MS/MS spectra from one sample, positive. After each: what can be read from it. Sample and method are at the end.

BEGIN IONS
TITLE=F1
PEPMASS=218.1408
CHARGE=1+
218.141 100 C11H16N5+ (precursor)
177.113 36
136.087 30 C7H10N3+ (C4H6N2 lost)
201.114 27 C11H13N4+ (NH3 lost)
175.099 19 C9H11N4+ (C2H5N lost)
176.093 19 C8H10N5+ (C3H6 lost)
95.061 17 C5H7N2+ (C6H9N3 lost)
122.071 15 C6H8N3+ (C5H8N2 lost)
97.077 14 C5H9N2+ (C6H7N3 lost)
110.072 14 C5H8N3+ (C6H8N2 lost)
160.087 13 C9H10N3+ (C2H6N2 lost)
109.077 13 C6H9N2+ (C5H7N3 lost)
134.072 13 C7H8N3+ (C4H8N2 lost)
150.103 12 C8H12N3+ (C3H4N2 lost)
124.087 11 C6H10N3+ (C5H6N2 lost)
148.088 11 C8H10N3+ (C3H6N2 lost)
162.103 11 C9H12N3+ (C2H4N2 lost)
178.122 10 C9H14N4+•
176.119 10 C10H14N3+ (CH2N2 lost)
163.098 10 C8H11N4+ (C3H5N lost)
135.092 9 C8H11N2+ (C3H5N3 lost)
191.129 9 C10H15N4+ (HCN lost)
END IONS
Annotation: The ion is C11H16N5+. Another ion of the same compound would help confirm this. Estimated probability 0.96. RT 802 s.

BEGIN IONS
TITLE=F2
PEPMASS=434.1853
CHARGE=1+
336.217 100 C19H30NO4+ (H2O4S lost)
318.207 37
132.066 21 C5H10NO3+
354.228 19 C19H32NO5+ (SO3 lost)
300.197 2
117.070 2
91.055 2
END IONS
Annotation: Ion C19H32NO8S+, likely [M+H]+ of C19H31NO8S; structure open. Estimated probability 0.81. RT 189 s.

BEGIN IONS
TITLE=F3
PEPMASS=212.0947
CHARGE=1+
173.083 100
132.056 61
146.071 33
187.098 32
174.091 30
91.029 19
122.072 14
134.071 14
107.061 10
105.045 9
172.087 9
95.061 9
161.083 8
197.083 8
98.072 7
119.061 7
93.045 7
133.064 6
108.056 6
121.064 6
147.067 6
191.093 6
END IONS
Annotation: Fragments with one fitting formula: 134.071 C7H8N3+, 132.056 C7H6N3+, 122.072 C6H8N3+, 119.061 C7H7N2+, 108.056 C5H6N3+, 107.061 C6H7N2+, 105.045 C6H5N2+, 95.061 C5H7N2+, 93.045 C5H5N2+, 91.029 C5H3N2+. Formula: undetermined. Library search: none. RT 808 s.

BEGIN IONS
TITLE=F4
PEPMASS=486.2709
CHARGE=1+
354.228 100 C19H32NO5+ (C5H8O4 lost)
336.218 70 C19H30NO4+ (C5H10O5 lost)
486.271 50 C24H40NO9+ (precursor)
318.207 33 C19H28NO3+ (C5H12O6 lost)
132.066 23 C5H10NO3+
172.098 4 C8H14NO3+
468.262 3
300.197 3
117.070 3
91.054 2
282.186 2
END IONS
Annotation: Best ion formula, uncertain: C24H40NO9+. Estimated probability 0.76. RT 172 s.

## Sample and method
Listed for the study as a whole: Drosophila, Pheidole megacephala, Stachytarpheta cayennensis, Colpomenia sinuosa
Instrument: Q Exactive
Latitude and longitude as deposited: 21.63 N, 158.05 W
Method: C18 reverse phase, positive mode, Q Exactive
Extract: methanol-water (7:3)
Study: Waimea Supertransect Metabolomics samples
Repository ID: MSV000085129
